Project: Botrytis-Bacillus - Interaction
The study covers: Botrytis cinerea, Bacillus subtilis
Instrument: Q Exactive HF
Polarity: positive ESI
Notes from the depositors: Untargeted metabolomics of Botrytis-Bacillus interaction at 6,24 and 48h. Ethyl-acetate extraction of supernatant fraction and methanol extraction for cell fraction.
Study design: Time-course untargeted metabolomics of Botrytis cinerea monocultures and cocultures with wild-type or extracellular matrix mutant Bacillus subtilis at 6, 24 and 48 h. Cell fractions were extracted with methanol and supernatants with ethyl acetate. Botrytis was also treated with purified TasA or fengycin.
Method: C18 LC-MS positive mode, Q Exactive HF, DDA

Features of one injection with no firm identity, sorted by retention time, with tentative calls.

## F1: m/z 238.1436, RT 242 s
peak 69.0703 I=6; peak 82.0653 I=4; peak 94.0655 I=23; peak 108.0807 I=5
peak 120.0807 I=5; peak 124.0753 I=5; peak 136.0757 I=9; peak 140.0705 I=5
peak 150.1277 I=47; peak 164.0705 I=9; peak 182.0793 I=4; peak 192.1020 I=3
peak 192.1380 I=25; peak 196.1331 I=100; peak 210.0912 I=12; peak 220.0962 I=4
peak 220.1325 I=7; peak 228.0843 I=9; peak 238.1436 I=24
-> Ion C13H20NO3+, likely [M+H]+ of C13H19NO3; structure open. Likely class: Carboxylic acids and derivatives. Confidence 0.83.
Peaks: m/z 69.0703 C5H9+ (loss of C8H11NO3); m/z 94.0655 C6H8N+ (loss of C7H12O3); m/z 108.0807 C7H10N+ (loss of C6H10O3); m/z 120.0807 C8H10N+ (loss of C5H10O3); m/z 124.0753 C7H10NO+ (loss of C6H10O2); m/z 136.0757 C8H10NO+ (loss of C5H10O2); m/z 140.0705 C7H10NO2+ (loss of C6H10O); m/z 150.1277 C10H16N+ (loss of C3H4O3); m/z 164.0705 C9H10NO2+ (loss of C4H10O); m/z 192.1380 C12H18NO+ (loss of CH2O2); m/z 196.1331 C11H18NO2+ (loss of C2H2O); m/z 238.1436 C13H20NO3+ precursor

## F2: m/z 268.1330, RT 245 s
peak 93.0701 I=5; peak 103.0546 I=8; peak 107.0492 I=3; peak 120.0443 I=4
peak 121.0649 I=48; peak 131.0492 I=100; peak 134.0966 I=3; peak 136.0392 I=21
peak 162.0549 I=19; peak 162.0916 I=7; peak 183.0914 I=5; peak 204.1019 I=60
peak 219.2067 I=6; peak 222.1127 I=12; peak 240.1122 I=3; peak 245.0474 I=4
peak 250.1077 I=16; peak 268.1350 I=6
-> [M+H]+ of C17H17NO2, probably N-trans-cinnamoyltyramine, O=C(C=Cc1ccccc1)NCCc1ccc(O)cc1. Confidence 0.79.
Peaks: m/z 93.0701 C7H9+ (loss of C10H9NO2); m/z 103.0546 C8H7+ from *C=Cc1ccccc1; m/z 121.0649 C8H9O+ from *CCc1ccc(O)cc1; m/z 131.0492 C9H7O+ from *C(=O)C=Cc1ccccc1; m/z 136.0392 C7H6NO2+ (loss of C10H12); m/z 162.0549 C9H8NO2+ (loss of C8H10); m/z 162.0916 C10H12NO+ from *CNC(=O)C=Cc1ccccc1; m/z 204.1019 C12H14NO2+ (loss of C5H4); m/z 268.1350 C17H18NO2+ precursor
Ranked candidates for C17H17NO2 [M+H]+: N-trans-cinnamoyltyramine, O=C(C=Cc1ccccc1)NCCc1ccc(O)cc1 (0.79); something else (0.21)

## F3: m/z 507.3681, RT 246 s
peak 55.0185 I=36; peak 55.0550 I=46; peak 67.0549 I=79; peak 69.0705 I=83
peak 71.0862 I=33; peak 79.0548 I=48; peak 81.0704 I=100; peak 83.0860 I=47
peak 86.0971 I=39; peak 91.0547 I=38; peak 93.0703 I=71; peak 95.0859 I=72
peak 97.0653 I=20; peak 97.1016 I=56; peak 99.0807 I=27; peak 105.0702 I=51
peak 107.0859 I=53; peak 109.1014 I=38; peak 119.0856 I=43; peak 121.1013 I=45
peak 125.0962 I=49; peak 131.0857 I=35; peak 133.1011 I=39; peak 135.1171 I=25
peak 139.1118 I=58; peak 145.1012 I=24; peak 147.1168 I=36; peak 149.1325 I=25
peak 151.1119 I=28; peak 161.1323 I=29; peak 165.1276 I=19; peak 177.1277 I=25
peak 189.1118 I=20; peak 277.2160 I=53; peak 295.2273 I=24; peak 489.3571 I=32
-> Low-mass fragments fit 165.1276 C11H17O+, 151.1119 C10H15O+, 149.1325 C11H17+, 147.1168 C11H15+, 145.1012 C11H13+, 139.1118 C9H15O+, 135.1171 C10H15+, 133.1011 C10H13+, 131.0857 C10H11+, 125.0962 C8H13O+, 121.1013 C9H13+, 119.0856 C9H11+, 109.1014 C8H13+, 107.0859 C8H11+, 105.0702 C8H9+, 99.0807 C6H11O+, 97.1016 C7H13+, 97.0653 C6H9O+, 95.0859 C7H11+, 93.0703 C7H9+, 91.0547 C7H7+, 86.0971 C5H12N+, 83.0860 C6H11+, 81.0704 C6H9+, 79.0548 C6H7+, 71.0862 C5H11+, 69.0705 C5H9+.

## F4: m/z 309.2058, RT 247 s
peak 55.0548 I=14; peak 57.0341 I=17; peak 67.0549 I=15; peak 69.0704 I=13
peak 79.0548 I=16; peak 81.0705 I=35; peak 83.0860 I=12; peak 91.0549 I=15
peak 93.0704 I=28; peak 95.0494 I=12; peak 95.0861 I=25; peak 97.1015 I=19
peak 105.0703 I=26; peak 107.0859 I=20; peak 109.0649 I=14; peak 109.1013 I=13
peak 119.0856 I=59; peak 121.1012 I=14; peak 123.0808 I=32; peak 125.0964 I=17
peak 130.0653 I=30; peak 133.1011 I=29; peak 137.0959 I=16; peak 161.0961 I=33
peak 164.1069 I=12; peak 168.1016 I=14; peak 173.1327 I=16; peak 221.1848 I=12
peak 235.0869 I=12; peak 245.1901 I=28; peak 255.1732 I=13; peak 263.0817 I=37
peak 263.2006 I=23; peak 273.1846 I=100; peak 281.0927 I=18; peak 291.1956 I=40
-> Ion formula C18H29O4+; adduct and structure open. Confidence 1.00.
Peaks: m/z 55.0548 C4H7+; m/z 57.0341 C3H5O+; m/z 67.0549 C5H7+; m/z 69.0704 C5H9+; m/z 79.0548 C6H7+; m/z 81.0705 C6H9+; m/z 83.0860 C6H11+; m/z 91.0549 C7H7+; m/z 93.0704 C7H9+; m/z 95.0494 C6H7O+; m/z 95.0861 C7H11+; m/z 97.1015 C7H13+; m/z 105.0703 C8H9+; m/z 107.0859 C8H11+; m/z 109.0649 C7H9O+; m/z 109.1013 C8H13+; m/z 119.0856 C9H11+ (loss of C9H18O4); m/z 121.1012 C9H13+ (loss of C9H16O4); m/z 123.0808 C8H11O+ (loss of C10H18O3); m/z 125.0964 C8H13O+ (loss of C10H16O3); m/z 133.1011 C10H13+ (loss of C8H16O4); m/z 137.0959 C9H13O+ (loss of C9H16O3); m/z 161.0961 C11H13O+ (loss of C7H16O3); m/z 173.1327 C13H17+ (loss of C5H12O4); m/z 245.1901 C17H25O+ (loss of CH2O2 + H2O); m/z 263.2006 C17H27O2+ (loss of CH2O2); m/z 291.1956 C18H27O3+ (loss of H2O)

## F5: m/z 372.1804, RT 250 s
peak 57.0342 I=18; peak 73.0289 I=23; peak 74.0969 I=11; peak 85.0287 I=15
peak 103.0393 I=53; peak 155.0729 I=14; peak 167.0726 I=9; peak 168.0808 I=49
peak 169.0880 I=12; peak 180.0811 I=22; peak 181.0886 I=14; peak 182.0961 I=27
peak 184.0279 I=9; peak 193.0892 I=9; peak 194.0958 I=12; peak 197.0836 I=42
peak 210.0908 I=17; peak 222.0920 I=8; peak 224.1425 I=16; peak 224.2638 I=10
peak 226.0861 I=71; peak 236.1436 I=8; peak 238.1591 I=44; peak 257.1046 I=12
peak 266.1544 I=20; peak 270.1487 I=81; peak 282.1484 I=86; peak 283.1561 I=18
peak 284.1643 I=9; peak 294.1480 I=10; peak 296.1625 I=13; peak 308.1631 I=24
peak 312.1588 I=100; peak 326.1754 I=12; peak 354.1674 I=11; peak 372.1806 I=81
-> Ion formula C21H26NO5+; adduct and structure open. Confidence 0.95.
Peaks: m/z 57.0342 C3H5O+; m/z 73.0289 C3H5O2+; m/z 74.0969 C4H12N+; m/z 85.0287 C4H5O2+; m/z 103.0393 C4H7O3+; m/z 155.0729 C11H9N+•; m/z 168.0808 C12H10N+; m/z 169.0880 C12H11N+•; m/z 180.0811 C13H10N+ (loss of C8H16O5); m/z 181.0886 C13H11N+•; m/z 182.0961 C13H12N+ (loss of C8H14O5); m/z 197.0836 C13H11NO+•; m/z 222.0920 C15H12NO+ (loss of C6H14O4); m/z 226.0861 C14H12NO2+ (loss of C7H14O3); m/z 236.1436 C17H18N+ (loss of C4H8O5); m/z 238.1591 C17H20N+ (loss of C4H6O5); m/z 257.1046 C15H15NO3+•; m/z 266.1544 C18H20NO+ (loss of C3H6O4); m/z 270.1487 C17H20NO2+ (loss of C4H6O3); m/z 284.1643 C18H22NO2+ (loss of C3H4O3); m/z 308.1631 C17H24O5+•; m/z 326.1754 C20H24NO3+ (loss of CH2O2); m/z 372.1806 C21H26NO5+ precursor

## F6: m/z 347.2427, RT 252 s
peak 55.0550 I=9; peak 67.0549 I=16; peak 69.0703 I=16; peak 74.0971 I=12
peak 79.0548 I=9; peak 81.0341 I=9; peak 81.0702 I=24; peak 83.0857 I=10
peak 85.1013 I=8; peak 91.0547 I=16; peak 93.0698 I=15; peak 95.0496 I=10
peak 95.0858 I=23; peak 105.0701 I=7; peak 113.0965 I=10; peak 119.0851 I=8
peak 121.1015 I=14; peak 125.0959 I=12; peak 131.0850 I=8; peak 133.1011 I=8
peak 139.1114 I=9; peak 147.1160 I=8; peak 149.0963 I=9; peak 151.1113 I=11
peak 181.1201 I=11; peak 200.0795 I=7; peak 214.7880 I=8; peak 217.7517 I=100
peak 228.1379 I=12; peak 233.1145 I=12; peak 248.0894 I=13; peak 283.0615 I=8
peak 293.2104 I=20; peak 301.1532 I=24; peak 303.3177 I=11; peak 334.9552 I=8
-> Tentative composition C18H35O6+.

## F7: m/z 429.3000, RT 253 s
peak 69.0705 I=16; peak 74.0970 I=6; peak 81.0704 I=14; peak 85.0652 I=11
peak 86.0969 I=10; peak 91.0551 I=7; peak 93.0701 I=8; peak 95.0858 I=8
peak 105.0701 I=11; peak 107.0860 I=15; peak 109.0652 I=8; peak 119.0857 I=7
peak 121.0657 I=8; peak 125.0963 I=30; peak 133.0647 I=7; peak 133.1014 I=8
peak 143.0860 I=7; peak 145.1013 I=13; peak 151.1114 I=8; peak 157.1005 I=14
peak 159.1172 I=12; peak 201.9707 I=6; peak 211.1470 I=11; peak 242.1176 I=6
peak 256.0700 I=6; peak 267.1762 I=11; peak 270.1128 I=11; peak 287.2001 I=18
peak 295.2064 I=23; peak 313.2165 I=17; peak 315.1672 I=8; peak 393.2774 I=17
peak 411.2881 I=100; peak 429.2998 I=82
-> Ion formula C27H41O4+; adduct and structure open.

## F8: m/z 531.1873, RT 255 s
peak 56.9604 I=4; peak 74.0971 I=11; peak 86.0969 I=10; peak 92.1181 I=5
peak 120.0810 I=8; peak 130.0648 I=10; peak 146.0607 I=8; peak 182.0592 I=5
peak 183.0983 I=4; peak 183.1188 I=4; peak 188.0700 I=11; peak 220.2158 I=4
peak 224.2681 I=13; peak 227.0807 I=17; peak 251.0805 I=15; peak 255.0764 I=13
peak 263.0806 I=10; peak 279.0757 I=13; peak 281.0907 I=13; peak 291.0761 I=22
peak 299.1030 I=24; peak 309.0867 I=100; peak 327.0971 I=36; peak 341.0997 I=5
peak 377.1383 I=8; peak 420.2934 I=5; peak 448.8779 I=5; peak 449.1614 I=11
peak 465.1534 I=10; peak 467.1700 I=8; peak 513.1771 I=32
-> Ion C28H27N4O7+, likely [M+H]+ of C28H26N4O7; structure open.

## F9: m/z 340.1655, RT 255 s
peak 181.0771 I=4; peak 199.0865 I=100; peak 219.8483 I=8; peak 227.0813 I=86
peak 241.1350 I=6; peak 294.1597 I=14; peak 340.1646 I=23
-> [M+H]+ of C19H21N3O3; a weak lead is Cc1nc(C(=O)NC(CC(C)C)C(=O)O)cc2c1[nH]c1ccccc12 or something close to it. Likely class: Harmala alkaloids. Confidence 0.51.
Peaks: m/z 199.0865 C12H11N2O+ (loss of C7H11NO2); m/z 227.0813 C13H11N2O2+ (loss of C6H11NO); m/z 241.1350 C15H17N2O+ (loss of C4H5NO2); m/z 340.1646 C19H22N3O3+ precursor
Ranked candidates for C19H21N3O3 [M+H]+: CCC(C)C(NC(=O)c1cc2c([nH]c3ccccc32)c(C)n1)C(=O)O (0.30); Cc1nc(C(=O)NC(CC(C)C)C(=O)O)cc2c1[nH]c1ccccc12 (0.30); something else (0.40)

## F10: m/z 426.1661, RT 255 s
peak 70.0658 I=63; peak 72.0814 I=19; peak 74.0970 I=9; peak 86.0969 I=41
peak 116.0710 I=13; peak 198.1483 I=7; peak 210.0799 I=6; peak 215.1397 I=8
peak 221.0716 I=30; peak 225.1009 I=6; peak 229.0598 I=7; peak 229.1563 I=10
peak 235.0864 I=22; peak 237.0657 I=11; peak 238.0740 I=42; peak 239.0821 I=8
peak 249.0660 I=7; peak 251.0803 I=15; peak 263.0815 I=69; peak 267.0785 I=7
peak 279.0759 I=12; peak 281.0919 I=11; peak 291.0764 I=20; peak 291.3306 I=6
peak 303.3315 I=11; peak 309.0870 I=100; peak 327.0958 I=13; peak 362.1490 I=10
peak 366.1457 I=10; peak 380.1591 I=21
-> Tentative composition C22H24N3O6+. Confidence 0.57.
Peaks: m/z 70.0658 C4H8N+; m/z 72.0814 C4H10N+; m/z 74.0970 C4H12N+; m/z 86.0969 C5H12N+; m/z 116.0710 C5H10NO2+; m/z 221.0716 C14H9N2O+; m/z 235.0864 C15H11N2O+ (loss of C7H13NO5); m/z 237.0657 C14H9N2O2+ (loss of C8H15NO4); m/z 238.0740 C14H10N2O2+•; m/z 239.0821 C14H11N2O2+ (loss of C8H13NO4); m/z 249.0660 C15H9N2O2+ (loss of C7H15NO4); m/z 251.0803 C12H13NO5+•; m/z 263.0815 C16H11N2O2+ (loss of C6H13NO4); m/z 281.0919 C16H13N2O3+ (loss of C6H11NO3); m/z 291.0764 C17H11N2O3+ (loss of C5H13NO3); m/z 309.0870 C17H13N2O4+ (loss of C5H11NO2); m/z 362.1490 C18H22N2O6+•; m/z 366.1457 C20H20N3O4+ (loss of C2H4O2)

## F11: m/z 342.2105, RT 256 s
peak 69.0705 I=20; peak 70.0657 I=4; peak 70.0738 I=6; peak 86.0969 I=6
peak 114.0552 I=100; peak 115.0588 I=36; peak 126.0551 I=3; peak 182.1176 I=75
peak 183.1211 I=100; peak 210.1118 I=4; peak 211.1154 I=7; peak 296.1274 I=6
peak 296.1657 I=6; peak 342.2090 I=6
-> Low-mass fragments fit 114.0552 C5H8NO2+, 86.0969 C5H12N+, 69.0705 C5H9+. Formula candidates: C18H32NO3S+ (score 0.35, explains 66%).

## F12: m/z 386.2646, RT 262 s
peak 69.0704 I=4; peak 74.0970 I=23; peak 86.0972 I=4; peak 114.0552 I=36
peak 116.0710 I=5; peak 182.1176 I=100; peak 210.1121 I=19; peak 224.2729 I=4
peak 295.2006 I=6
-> Formula candidates: C19H36N3O5+ (score 0.68, explains 70%). If right, neutral C19H35N3O5, [M+H]+. Under C19H36N3O5+: fragment formulas: 210.1121 C11H16NO3+, 182.1176 C10H16NO2+, 116.0710 C5H10NO2+, 114.0552 C5H8NO2+, 74.0970 C4H12N+, 69.0704 C5H9+.

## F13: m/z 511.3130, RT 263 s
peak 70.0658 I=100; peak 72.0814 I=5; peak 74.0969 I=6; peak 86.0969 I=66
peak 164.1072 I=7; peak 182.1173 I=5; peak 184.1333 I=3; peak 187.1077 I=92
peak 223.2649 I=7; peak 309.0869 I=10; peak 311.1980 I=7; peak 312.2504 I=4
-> Low-mass fragments fit 164.1072 C10H14NO+, 86.0969 C5H12N+, 74.0969 C4H12N+, 72.0814 C4H10N+, 70.0658 C4H8N+.

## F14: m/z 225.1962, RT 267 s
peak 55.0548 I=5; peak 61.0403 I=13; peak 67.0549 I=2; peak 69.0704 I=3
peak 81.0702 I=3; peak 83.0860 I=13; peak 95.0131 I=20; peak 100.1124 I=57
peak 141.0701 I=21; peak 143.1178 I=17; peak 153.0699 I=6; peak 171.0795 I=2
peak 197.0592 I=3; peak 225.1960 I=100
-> [M+H]+ of C13H24N2O; best candidate, uncertain: Dicyclohexylurea, O=C(NC1CCCCC1)NC1CCCCC1. Likely class: Organic carbonic acids and derivatives. Confidence 0.69.
Peaks: m/z 55.0548 C4H7+ (loss of C9H18N2O); m/z 69.0704 C5H9+ (loss of C8H16N2O); m/z 81.0702 C6H9+ (loss of C7H16N2O); m/z 83.0860 C6H11+ (loss of C7H14N2O); m/z 100.1124 C6H14N+ (loss of C7H11NO); m/z 143.1178 C7H15N2O+ (loss of C6H10); m/z 225.1960 C13H25N2O+ precursor
Ranked candidates for C13H24N2O [M+H]+: Dicyclohexylurea, O=C(NC1CCCCC1)NC1CCCCC1 (0.69); 1-cyclohexyl-3-(cyclopentylmethyl)urea, O=C(NCC1CCCC1)NC1CCCCC1 (0.07); something else (0.24)

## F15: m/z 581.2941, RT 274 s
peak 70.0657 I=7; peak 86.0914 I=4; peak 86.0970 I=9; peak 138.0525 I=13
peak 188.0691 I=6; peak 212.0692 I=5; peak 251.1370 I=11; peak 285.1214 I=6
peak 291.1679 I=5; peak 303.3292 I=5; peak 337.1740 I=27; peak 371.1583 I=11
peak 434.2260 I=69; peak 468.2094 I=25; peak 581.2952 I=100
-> Low-mass fragments fit 86.0970 C5H12N+, 70.0657 C4H8N+.
